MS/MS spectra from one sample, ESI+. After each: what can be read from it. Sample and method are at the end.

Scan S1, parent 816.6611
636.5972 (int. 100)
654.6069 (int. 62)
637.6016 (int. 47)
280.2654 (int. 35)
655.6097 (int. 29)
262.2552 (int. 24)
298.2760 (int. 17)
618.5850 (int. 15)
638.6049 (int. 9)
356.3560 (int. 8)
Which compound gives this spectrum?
Mass differences fit C6H10O5 to 654.6069, C6H12O6 to 636.5972. Eluted at 681 s.

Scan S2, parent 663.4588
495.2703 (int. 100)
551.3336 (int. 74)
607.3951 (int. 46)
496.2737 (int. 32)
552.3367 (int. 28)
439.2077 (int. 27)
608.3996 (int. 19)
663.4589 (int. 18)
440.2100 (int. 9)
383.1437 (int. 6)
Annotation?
Mass differences fit C4H8 to 607.3951. Formula candidates: C37H63N2O8+ 0.37. Eluted at 710 s.

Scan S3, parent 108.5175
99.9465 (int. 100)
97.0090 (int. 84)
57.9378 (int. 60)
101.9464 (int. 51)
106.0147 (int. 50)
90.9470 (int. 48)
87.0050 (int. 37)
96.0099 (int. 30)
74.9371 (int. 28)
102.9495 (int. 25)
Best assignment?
Reads as inorganic or metal-containing ion. A better scan would help confirm this. Eluted at 793 s.

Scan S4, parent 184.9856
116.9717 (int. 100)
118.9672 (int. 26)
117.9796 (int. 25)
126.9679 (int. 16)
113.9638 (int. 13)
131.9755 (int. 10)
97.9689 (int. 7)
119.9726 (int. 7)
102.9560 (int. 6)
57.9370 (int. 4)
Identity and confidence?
Reads as inorganic or metal-containing ion. Eluted at 794 s.

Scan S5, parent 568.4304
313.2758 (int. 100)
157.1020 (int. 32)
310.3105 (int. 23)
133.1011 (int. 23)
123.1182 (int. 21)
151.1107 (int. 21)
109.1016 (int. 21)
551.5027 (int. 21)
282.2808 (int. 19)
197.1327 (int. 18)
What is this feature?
Low-mass fragments fit 133.1011 C10H13+, 109.1016 C8H13+. Eluted at 665 s.

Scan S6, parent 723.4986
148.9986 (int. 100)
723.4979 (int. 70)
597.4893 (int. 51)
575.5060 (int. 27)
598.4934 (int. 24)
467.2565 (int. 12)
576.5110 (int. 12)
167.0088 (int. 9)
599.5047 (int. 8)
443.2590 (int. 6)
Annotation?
Ion formula probably C41H72O8P+. Another ion of the same compound would help confirm this. Eluted at 746 s.

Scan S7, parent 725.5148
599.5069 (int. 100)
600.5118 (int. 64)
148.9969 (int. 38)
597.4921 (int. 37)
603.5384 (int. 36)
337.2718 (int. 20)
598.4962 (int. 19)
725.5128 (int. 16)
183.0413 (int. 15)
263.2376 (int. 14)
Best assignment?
The ion is C41H74O8P+. A better scan would help confirm this. Eluted at 665 s.

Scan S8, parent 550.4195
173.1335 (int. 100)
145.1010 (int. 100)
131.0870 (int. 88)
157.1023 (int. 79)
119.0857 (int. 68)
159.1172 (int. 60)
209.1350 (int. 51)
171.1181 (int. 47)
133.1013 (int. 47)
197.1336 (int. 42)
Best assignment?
Low-mass fragments fit 159.1172 C12H15+, 145.1010 C11H13+, 133.1013 C10H13+, 119.0857 C9H11+. Eluted at 648 s.

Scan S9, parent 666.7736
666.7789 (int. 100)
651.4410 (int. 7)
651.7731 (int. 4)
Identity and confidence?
Reads as inorganic or metal-containing ion. A better scan would help confirm this. Eluted at 706 s.

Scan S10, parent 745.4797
745.4799 (int. 100) "C41H71NaO8P+ precursor"
148.9981 (int. 37) "C2H7NaO4P+"
743.4687 (int. 31)
617.4595 (int. 22)
595.4733 (int. 12) "C39H63O4+"
618.4594 (int. 12)
467.2535 (int. 10) "C23H41NaO6P+"
489.2383 (int. 8) "C25H39NaO6P+"
301.2123 (int. 7)
465.2386 (int. 7) "C23H39NaO6P+"
What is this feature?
Likely formula C41H71O8P ([M+Na]+, ion C41H71NaO8P+). Class: Glycerophospholipids. A better scan would help confirm this. Eluted at 756 s.
Candidates for C41H71O8P [M+Na]+, with the chance of each: 0.30 CCC=CCC=CCC=CCCCCCCCC(=O)OC(COC(=O)CCCCCCCC=CCC=CCCCCC)COP(=O)(O)OCC; 0.70 not listed

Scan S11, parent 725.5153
599.5056 (int. 100) "C39H67O4+"
597.4915 (int. 52)
148.9986 (int. 46)
600.5120 (int. 39) "C39H68O4+•"
603.5375 (int. 28)
598.4936 (int. 20)
725.5186 (int. 18) "C41H74O8P+ precursor"
723.4947 (int. 16)
183.0436 (int. 13) "C12H7O2+"
337.2737 (int. 13) "C21H37O3+"
What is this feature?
[M+H]+ of C41H73O8P; a weak lead is CCCCCC=CCC=CCCCCCCCC(=O)OCC(COP(=O)(O)OCC)OC(=O)CCCCCCCC=CCC=CCCCCC or something close to it. Class: Glycerophospholipids. Eluted at 698 s.
Candidates for C41H73O8P [M+H]+, with the chance of each: 0.52 CCCCCC=CCC=CCCCCCCCC(=O)OCC(COP(=O)(O)OCC)OC(=O)CCCCCCCC=CCC=CCCCCC; 0.07 CCC=CCC=CCC=CCCCCCCCCCC(=O)OC(COC(=O)CCCCCCCC=CCCCCCC)COP(=O)(O)OCC; 0.03 CCCCC=CCC=CCCCCCCCC(=O)OCC(COP(=O)(O)OCC)OC(=O)CCCCCCCC=CCC=CCCCCCC; 0.38 not listed

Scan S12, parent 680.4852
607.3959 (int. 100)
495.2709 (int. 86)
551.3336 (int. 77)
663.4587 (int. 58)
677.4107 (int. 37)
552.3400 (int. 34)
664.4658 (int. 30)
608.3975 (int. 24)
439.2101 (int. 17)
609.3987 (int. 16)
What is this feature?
Mass differences fit NH3 to 663.4587. Formula candidates: C37H66N3O8+ 0.59. Under C37H66N3O8+: assigned ions: 663.4587 C37H63N2O8+, 607.3959 C33H55N2O8+, 551.3336 C29H47N2O8+, 495.2709 C25H39N2O8+. Eluted at 713 s.

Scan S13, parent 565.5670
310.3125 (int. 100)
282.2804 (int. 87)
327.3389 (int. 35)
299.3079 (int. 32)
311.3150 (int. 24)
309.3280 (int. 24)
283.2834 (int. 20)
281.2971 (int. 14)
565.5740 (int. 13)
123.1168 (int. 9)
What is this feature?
Ion formula probably C36H73N2O2+. This spectrum alone may not be enough to confirm it. Eluted at 783 s.

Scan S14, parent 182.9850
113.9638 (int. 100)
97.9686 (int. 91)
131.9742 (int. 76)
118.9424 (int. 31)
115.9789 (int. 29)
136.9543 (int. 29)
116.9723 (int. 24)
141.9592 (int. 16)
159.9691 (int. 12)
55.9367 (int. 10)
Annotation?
Reads as inorganic or metal-containing ion. Eluted at 808 s.

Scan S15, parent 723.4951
148.9979 (int. 100) "C2H7NaO4P+"
723.4945 (int. 65) "C39H73NaO8P+ precursor"
597.4879 (int. 56) "C32H70O7P+"
595.4744 (int. 29)
575.5059 (int. 27)
598.4929 (int. 21)
596.4764 (int. 15)
576.5105 (int. 14)
467.2558 (int. 13)
167.0098 (int. 10)
What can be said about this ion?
[M+Na]+ of C39H73O8P; a weak lead is CCCCCC=CCC=CCCCCCCCC(=O)OCC(COP(=O)(O)OCC)OC(=O)CCCCCCCCCCCCCCC or something close to it. Class: Glycerophospholipids. Eluted at 776 s.
Candidates for C39H73O8P [M+Na]+, with the chance of each: 0.30 1-palmitoyl-2-linoleoyl-glycero-3-phosphoethanol, CCCCCC=CCC=CCCCCCCCC(=O)OC(COC(=O)CCCCCCCCCCCCCCC)COP(=O)(O)OCC; 0.20 CCCCCC=CCC=CCCCCCCCC(=O)OCC(COP(=O)(O)OCC)OC(=O)CCCCCCCCCCCCCCC; 0.04 CCCCCC=CCC=CCCCCCCCC(=O)OC(COC(=O)C(C)CCCCCCCCCCCCC)COP(=O)(O)OCC; 0.46 not listed

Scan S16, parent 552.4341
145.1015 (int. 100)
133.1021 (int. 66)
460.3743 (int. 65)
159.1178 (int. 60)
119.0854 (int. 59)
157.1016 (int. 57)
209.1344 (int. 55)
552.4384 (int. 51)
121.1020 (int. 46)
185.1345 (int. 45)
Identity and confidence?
Low-mass fragments fit 157.1016 C12H13+, 145.1015 C11H13+, 119.0854 C9H11+. Eluted at 667 s.

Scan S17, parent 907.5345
553.2216 (int. 100) "C33H30N4NaO3+"
629.2383 (int. 53)
907.5354 (int. 42) "C55H72N4NaO6+ precursor"
554.2256 (int. 39)
630.2419 (int. 21)
597.2094 (int. 11) "C34H30N4NaO5+"
555.2304 (int. 8)
598.2112 (int. 5)
631.2391 (int. 5)
628.2314 (int. 3)
What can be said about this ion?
Ion formula probably C55H72N4NaO6+. Eluted at 779 s.
Candidates for C55H72N4O6 [M+Na]+, with the chance of each: 0.12 Pheophytin-b, C=Cc1c(C)c2cc3nc(c4c5[nH]c(cc6nc(cc1[nH]2)C(C=O)=C6CC)c(C)c5C(=O)C4C(=O)OC)C(CCC(=O)OCC=C(C)CCCC(C)CCCC(C)CCCC(C)C)C3C; 0.88 not listed

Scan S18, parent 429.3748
165.0917 (int. 100) "C10H13O2+"
167.0708 (int. 31)
191.1079 (int. 24)
177.0916 (int. 23) "C11H13O2+"
205.1241 (int. 20)
163.1124 (int. 19) "C11H15O+"
429.3749 (int. 16) "C29H49O2+ precursor"
151.0780 (int. 15)
149.0969 (int. 12) "C10H13O+"
219.1388 (int. 11) "C14H19O2+"
Identity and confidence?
Ion formula probably C29H49O2+. A better scan would help confirm this. Eluted at 645 s.
Candidates for C29H48O2 [M+H]+, with the chance of each: 0.28 C=C(C)CCCC(C)CCCC(C)CCCC1(C)CCc2c(C)c(O)c(C)c(C)c2O1; 0.72 not listed

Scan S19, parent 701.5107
575.5040 (int. 100) "C37H67O4+"
576.5099 (int. 42)
577.5145 (int. 14)
313.2740 (int. 10) "C19H37O3+"
573.4866 (int. 8) "C37H65O4+"
239.2358 (int. 7)
183.0411 (int. 6) "C5H12O5P+"
263.2366 (int. 5) "C18H31O+"
337.2764 (int. 4)
578.5227 (int. 3)
Best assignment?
[M+H]+ of C39H73O8P; a weak lead is 1-palmitoyl-2-linoleoyl-glycero-3-phosphoethanol, CCCCCC=CCC=CCCCCCCCC(=O)OC(COC(=O)CCCCCCCCCCCCCCC)COP(=O)(O)OCC or something close to it. Class: Glycerophospholipids. Eluted at 785 s.
Candidates for C39H73O8P [M+H]+, with the chance of each: 0.56 1-palmitoyl-2-linoleoyl-glycero-3-phosphoethanol, CCCCCC=CCC=CCCCCCCCC(=O)OC(COC(=O)CCCCCCCCCCCCCCC)COP(=O)(O)OCC; 0.13 CCCCCC=CCC=CCCCCCCCC(=O)OCC(COP(=O)(O)OCC)OC(=O)CCCCCCCCCCCCCCC; 0.03 CCCCCC=CCC=CCCCCCCCC(=O)OC(COC(=O)C(C)CCCCCCCCCCCCC)COP(=O)(O)OCC; 0.28 not listed

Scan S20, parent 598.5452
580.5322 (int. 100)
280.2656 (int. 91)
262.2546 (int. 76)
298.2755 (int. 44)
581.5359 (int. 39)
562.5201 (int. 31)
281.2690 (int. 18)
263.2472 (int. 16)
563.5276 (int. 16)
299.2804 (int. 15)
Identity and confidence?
Not annotated. Eluted at 654 s.

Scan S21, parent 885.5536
607.2551 (int. 100) "C35H35N4O6+"
885.5526 (int. 65) "C55H73N4O6+ precursor"
547.2345 (int. 64) "C33H31N4O4+"
608.2587 (int. 40)
606.2479 (int. 24) "C35H34N4O6+•"
548.2375 (int. 23)
609.2618 (int. 7)
579.2611 (int. 7) "C34H35N4O5+"
549.2421 (int. 5)
857.5571 (int. 4) "C54H73N4O5+ loss of CO"
Annotation?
Likely formula C55H72N4O6 ([M+H]+, ion C55H73N4O6+). Class: Tetrapyrroles and derivatives. Eluted at 787 s.
Candidates for C55H72N4O6 [M+H]+, with the chance of each: 0.30 C=CC1=C(C)C2=NC1=CC1=NC(=C(CC)C1=CO)C=c1[nH]c3c(c1C)C(=O)C(C(=O)OC)C=3C1=NC(=C2)C(C)C1CCC(=O)OCC=C(C)CCCC(C)CCCC(C)CCCC(C)C; 0.07 C=CC1=C(C)C2=NC1=CC1=NC(=CC3=NC4=C(C5=NC(=C2)C(C)C5CCC(=O)OCC=C(C)CCCC(C)CCCC(C)CCCC(C)C)C(O)(C(=O)OC)C(=O)C4=C3C)C(CC)=C1C; 0.04 C=CC1=C2C=C3N=C(C=c4[nH]c5c(c4C)C(=O)C(C(=O)OC)C=5C4=NC(=CC(=N2)C1=CO)C(C)C4CCC(=O)OCC=C(C)CCCC(C)CCCC(C)CCCC(C)C)C(CC)=C3C; 0.59 not listed

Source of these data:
Source given for the study: food metagenome
Acquired on: maXis
Material: food
Extract: ethanol-water
Method: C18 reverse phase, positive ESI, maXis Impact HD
Dataset: GFOP - Food - Plate1-26;28
Tags: Food, Global FoodOmics, GFOP, Beverage
Accession: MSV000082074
